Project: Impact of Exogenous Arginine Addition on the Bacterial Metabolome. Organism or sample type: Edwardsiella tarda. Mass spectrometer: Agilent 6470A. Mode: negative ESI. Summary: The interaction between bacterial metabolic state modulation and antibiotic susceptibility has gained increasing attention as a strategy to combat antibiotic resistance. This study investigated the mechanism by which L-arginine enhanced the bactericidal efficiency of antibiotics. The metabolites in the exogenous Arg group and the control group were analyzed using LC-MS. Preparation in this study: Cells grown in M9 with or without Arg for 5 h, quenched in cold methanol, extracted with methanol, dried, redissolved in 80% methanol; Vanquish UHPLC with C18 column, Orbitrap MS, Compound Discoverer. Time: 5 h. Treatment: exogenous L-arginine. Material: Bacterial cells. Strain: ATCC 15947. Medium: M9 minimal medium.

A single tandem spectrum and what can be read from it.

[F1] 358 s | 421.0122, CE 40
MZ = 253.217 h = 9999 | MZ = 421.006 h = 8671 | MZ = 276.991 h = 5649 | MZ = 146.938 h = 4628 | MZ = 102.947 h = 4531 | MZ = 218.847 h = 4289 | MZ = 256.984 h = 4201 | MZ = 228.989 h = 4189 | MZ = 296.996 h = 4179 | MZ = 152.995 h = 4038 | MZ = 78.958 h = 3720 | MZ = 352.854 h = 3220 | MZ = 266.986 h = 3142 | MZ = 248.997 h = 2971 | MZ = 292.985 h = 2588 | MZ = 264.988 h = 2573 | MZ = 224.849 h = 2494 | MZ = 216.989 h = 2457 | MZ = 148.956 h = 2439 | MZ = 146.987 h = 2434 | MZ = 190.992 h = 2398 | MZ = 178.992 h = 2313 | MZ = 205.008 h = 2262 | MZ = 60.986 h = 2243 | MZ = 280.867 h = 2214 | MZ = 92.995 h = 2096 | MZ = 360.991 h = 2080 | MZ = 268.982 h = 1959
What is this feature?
No confident formula. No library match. The spectrum may be mixed.
